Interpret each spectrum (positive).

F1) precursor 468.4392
50-100%:
368.3516 [C23H46NO2+]	468.4400 [C29H58NO3+ (precursor)]
0-15%:
123.1167	184.0731	311.2939 [C20H39O2+]	328.3203 [C20H42NO2+]	412.3776 [C25H50NO3+ (loss of C4H8)]
Interpretation: Likely CCCCCCCCCCCCCCCCCC(=O)OCCN1C(C)(C)CC(O)CC1(C)C or a close isomer (C29H57NO3, [M+H]+). Class: Fatty Acyls. (p = 0.74). tR 52.2 min.
Ranked candidates for C29H57NO3 [M+H]+: CCCCCCCCCCCCCCCCCC(=O)OCCN1C(C)(C)CC(O)CC1(C)C, p=74%; none of these, p=26%

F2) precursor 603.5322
50-100%:
95.0855 [C7H11+]	603.5336 [C39H71O4+ (precursor)]
15-50%:
97.1011 [C7H13+]	109.1012 [C8H13+]	121.1010 [C9H13+]	123.1167 [C9H15+]	135.1166 [C10H15+]	265.2521 [C18H33O+]	341.3046 [C21H41O3+]
0-15%:
111.1168 [C8H15+]
Interpretation: Ion C39H71O4+, likely [M+H-H2O]+ of C39H72O5; structure open. Class: Glycerolipids. (p = 0.90). tR 52.2 min.

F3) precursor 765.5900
50-100%:
184.0729 [C5H15NO4P+]	246.0883 [C10H17NO4P+]
15-50%:
155.0105 [C3H8O5P+]	185.0767	368.3520 [C23H46NO2+]	580.5261
0-15%:
102.1276 [C6H16N+]	118.1235 [C6H16NO+]	233.0677 [C8H14N2O4P+]	667.4542
Interpretation: Best ion formula, uncertain: C44H82N2O6P+. (p = 0.83). tR 51.9 min.

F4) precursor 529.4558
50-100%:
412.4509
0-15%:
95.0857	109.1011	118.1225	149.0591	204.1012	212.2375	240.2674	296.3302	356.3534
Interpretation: Fragments with one fitting formula: 118.1225 C6H16NO+, 109.1011 C8H13+, 95.0857 C7H11+. Formula candidates: C30H61N2O5+ (score 0.28, explains 81%). tR 54.1 min.

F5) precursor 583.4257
50-100%:
527.3640 [C33H52O3P+ (loss of C4H8)]
15-50%:
471.3017 [C29H44O3P+]
0-15%:
296.3306	326.3050	415.2399	583.4268 [C37H60O3P+ (precursor)]
Interpretation: Ion C37H60O3P+, likely [M+H]+ of C37H59O3P; structure open. Class: Benzene and substituted derivatives. (p = 0.80). tR 54.7 min.
Ranked candidates for C37H59O3P [M+H]+: CCCCC(CC)COP1Oc2c(cc(C(C)(C)C)cc2C(C)(C)C)Cc2cc(C(C)(C)C)cc(C(C)(C)C)c2O1, p=13%; CCCCCCCCOP1Oc2c(cc(C(C)(C)C)cc2C(C)(C)C)Cc2cc(C(C)(C)C)cc(C(C)(C)C)c2O1, p=11%; CCCCCCCCOc1c(C(C)(C)C)cc(C(C)(C)C)c2c1Cc1cc(C(C)(C)C)cc(C(C)(C)C)c1OPO2, p=3%; none of these, p=73%

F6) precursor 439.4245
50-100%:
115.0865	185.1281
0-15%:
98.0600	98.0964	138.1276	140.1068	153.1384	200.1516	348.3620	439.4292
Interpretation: Formula candidates: C27H55N2O2+ (score 0.85, explains 100%). If right, neutral C27H54N2O2, [M+H]+. Under C27H55N2O2+: main product ions: 185.1281 C9H17N2O2+, 153.1384 C9H17N2+, 140.1068 C8H14NO+, 138.1276 C9H16N+, 115.0865 C5H11N2O+, 98.0964 C6H12N+. tR 52.0 min.

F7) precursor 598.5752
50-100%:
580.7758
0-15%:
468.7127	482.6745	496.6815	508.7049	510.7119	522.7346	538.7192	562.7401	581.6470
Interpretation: The ion is C37H76NO4+. A better scan would help confirm this. Some main peaks are unassigned, so the spectrum may be mixed. tR 52.4 min.

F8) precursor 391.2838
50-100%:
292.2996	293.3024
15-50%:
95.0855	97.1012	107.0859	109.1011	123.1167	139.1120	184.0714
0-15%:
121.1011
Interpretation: Fragments with one fitting formula: 123.1167 C9H15+, 121.1011 C9H13+, 109.1011 C8H13+, 107.0859 C8H11+, 97.1012 C7H13+, 95.0855 C7H11+. tR 54.9 min.

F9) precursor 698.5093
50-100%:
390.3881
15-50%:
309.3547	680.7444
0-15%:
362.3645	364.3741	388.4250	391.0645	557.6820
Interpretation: The ion is C39H73NO7P+. Class: Glycerophospholipids. A better scan would help confirm this. (p = 0.98). tR 54.8 min.

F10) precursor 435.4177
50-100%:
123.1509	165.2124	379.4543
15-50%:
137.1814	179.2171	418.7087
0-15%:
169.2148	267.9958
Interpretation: The ion is C29H55O2+. A better scan would help confirm this. Some main peaks are unassigned, so the spectrum may be mixed. tR 52.9 min.

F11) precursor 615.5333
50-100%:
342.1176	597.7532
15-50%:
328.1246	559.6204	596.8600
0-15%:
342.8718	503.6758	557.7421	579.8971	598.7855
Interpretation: Best ion formula, uncertain: C40H71O4+. A better scan would help confirm this. tR 52.1 min.

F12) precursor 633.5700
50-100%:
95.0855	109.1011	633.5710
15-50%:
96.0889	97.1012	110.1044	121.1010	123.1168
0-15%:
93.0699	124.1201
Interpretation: Fragments with one fitting formula: 123.1168 C9H15+, 121.1010 C9H13+, 109.1011 C8H13+, 97.1012 C7H13+, 95.0855 C7H11+, 93.0699 C7H9+. tR 54.3 min.

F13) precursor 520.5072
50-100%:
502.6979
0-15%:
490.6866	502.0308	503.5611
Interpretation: Best ion formula, uncertain: C34H66NO2+. Some main peaks are unassigned, so the spectrum may be mixed. tR 53.5 min.

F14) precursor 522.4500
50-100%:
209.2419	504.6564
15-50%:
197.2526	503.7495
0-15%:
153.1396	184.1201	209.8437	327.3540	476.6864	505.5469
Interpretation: The ion is C32H60NO4+. A better scan would help confirm this. Some main peaks are unassigned, so the spectrum may be mixed. tR 53.5 min.

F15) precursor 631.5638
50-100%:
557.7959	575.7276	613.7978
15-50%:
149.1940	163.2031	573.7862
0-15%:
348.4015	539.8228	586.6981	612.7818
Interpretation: Best ion formula, uncertain: C41H75O4+. A better scan would help confirm this. tR 54.2 min.

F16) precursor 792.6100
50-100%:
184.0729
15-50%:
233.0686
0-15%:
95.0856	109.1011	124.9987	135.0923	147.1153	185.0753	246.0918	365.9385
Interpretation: Fragments with one fitting formula: 109.1011 C8H13+, 95.0856 C7H11+. tR 52.6 min.

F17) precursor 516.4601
50-100%:
135.0286 [C4H7O5+]
15-50%:
107.0337 [C3H7O4+]	117.0178 [C4H5O4+]	204.1015	516.4641 [C30H62NO5+ (precursor)]
0-15%:
135.0796 [C9H11O+]	293.8347	455.4092 [C28H55O4+ (loss of C2H7NO)]	482.0915	501.4797
Interpretation: Best ion formula, uncertain: C30H62NO5+. (p = 0.66). tR 54.1 min.

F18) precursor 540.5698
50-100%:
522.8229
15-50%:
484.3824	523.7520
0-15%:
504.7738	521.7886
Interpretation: Best ion formula, uncertain: C35H74NO2+. tR 54.0 min.

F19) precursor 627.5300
50-100%:
341.3045 [C21H41O3+]	627.5352 [C41H71O4+ (precursor)]
15-50%:
93.0699 [C7H9+]	95.0855 [C7H11+]	109.1011 [C8H13+]	121.1011 [C9H13+]	339.2889 [C21H39O3+]
0-15%:
91.0543 [C7H7+]	119.0854 [C9H11+]	203.1788 [C15H23+]
Interpretation: Best ion formula, uncertain: C41H71O4+. (p = 0.77). tR 51.4 min.

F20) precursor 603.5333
50-100%:
95.0856 [C7H11+]	603.5343 [C39H71O4+ (precursor)]
15-50%:
97.1012 [C7H13+]	109.1012 [C8H13+]	121.1011 [C9H13+]	135.1167 [C10H15+]	265.2524 [C18H33O+]
0-15%:
93.0699 [C7H9+]	123.1168 [C9H15+]	149.1324 [C11H17+]
Interpretation: Ion C39H71O4+, likely [M+H-H2O]+ of C39H72O5; structure open. Class: Glycerolipids. (p = 0.89). tR 51.1 min.

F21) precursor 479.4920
50-100%:
99.0917 [C5H11N2+]	140.1433 [C9H18N+]	479.4931 [C31H63N2O+ (precursor)]
15-50%:
123.1168 [C9H15+]
0-15%:
98.0965 [C6H12N+]	155.1541 [C9H19N2+]	169.1334 [C9H17N2O+]	406.4041 [C27H52NO+ (loss of C4H11N)]	423.1727	423.3379
Interpretation: Ion C31H63N2O+, likely [M+H]+ of C31H62N2O; structure open. (p = 0.90). tR 51.7 min.
Ranked candidates for C31H62N2O [M+H]+: CCCCCCCCCCCCCCCCCCCCCC(=O)NC1CC(C)(C)NC(C)(C)C1 (in silico), p=18%; none of these, p=82%

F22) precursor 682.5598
50-100%:
264.2687 [C18H34N+]
0-15%:
252.2686 [C17H34N+]	256.2637	282.2793 [C18H36NO+]	502.4984	504.5143 [C34H66NO+]	520.5087
Interpretation: A weak lead: HexCer 34:1;O2, C40H77NO8, [M+H-H2O]+. (p = 0.60). tR 53.3 min.

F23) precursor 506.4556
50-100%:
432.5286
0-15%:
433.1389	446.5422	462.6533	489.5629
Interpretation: The ion is C32H60NO3+. A better scan would help confirm this. Some main peaks are unassigned, so the spectrum may be mixed. tR 52.0 min.

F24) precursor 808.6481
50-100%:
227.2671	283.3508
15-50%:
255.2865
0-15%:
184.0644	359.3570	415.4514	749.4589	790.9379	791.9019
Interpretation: The ion is C44H90NO11+. A better scan would help confirm this. Some main peaks are unassigned, so the spectrum may be mixed. tR 52.2 min.

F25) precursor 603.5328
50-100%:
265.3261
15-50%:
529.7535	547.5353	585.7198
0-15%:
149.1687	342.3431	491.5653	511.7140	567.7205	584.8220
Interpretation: The ion is C39H71O4+. A better scan would help confirm this. tR 53.2 min.

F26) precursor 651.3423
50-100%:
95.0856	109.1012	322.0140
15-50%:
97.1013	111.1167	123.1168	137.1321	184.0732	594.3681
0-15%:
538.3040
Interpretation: Fragments with one fitting formula: 123.1168 C9H15+, 111.1167 C8H15+, 109.1012 C8H13+, 97.1013 C7H13+, 95.0856 C7H11+. tR 52.6 min.

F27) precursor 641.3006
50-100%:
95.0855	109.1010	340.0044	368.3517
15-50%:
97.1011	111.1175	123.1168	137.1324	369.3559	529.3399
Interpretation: Fragments with one fitting formula: 137.1324 C10H17+, 123.1168 C9H15+, 111.1175 C8H15+, 109.1010 C8H13+, 97.1011 C7H13+, 95.0855 C7H11+. tR 53.7 min.

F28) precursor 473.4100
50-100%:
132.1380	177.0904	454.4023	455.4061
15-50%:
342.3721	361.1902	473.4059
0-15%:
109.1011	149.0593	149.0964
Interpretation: Fragments with one fitting formula: 132.1380 C7H18NO+, 109.1011 C8H13+. tR 54.2 min.

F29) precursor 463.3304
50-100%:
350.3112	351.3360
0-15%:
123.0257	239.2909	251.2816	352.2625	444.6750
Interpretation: The ion is C30H43N2O2+. A better scan would help confirm this. tR 52.5 min.

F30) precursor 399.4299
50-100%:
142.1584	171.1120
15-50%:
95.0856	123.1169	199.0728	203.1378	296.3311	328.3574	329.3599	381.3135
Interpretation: Fragments with one fitting formula: 142.1584 C9H20N+, 123.1169 C9H15+, 95.0856 C7H11+. tR 52.8 min.

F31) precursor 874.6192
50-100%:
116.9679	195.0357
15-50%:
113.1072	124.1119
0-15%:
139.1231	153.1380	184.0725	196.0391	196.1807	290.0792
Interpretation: Fragments with one fitting formula: 139.1231 C8H15N2+, 124.1119 C8H14N+, 113.1072 C6H13N2+. tR 51.2 min.

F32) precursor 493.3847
50-100%:
381.2607 [C20H38NaO5+]	493.3853 [C28H54NaO5+ (precursor)]
0-15%:
95.0854	97.1012	109.1010	123.1167	223.1296	269.1353 [C12H22NaO5+]
Interpretation: Ion C28H54NaO5+, likely [M+Na]+ of C28H54O5; structure open. (p = 0.81). tR 54.2 min.
Ranked candidates for C28H54O5 [M+Na]+: 2-ethylhexyl 6-[6-(2-ethylhexoxy)-6-oxohexoxy]hexanoate, CCCCC(CC)COC(=O)CCCCCOCCCCCC(=O)OCC(CC)CCCC, p=21%; CCCCC(CC)COC(=O)CC(OCC(CC)CCCC)C(=O)OCC(CC)CCCC (in silico), p=3%; none of these, p=76%

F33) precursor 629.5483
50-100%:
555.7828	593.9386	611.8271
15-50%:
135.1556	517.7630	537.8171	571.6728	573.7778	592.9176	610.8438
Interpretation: The ion is C41H73O4+. A better scan would help confirm this. tR 51.9 min.

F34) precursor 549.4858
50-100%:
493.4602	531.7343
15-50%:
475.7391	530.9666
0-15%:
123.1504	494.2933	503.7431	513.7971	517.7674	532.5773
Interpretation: The ion is C35H65O4+. A better scan would help confirm this. tR 53.6 min.

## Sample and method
Organism: Homo sapiens
Acquired on: LTQ Orbitrap Velos
Treatment: mock infection
Method: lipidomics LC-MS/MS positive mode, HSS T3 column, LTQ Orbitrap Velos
Material: primary human airway epithelial cells
Time: 36 h
Study: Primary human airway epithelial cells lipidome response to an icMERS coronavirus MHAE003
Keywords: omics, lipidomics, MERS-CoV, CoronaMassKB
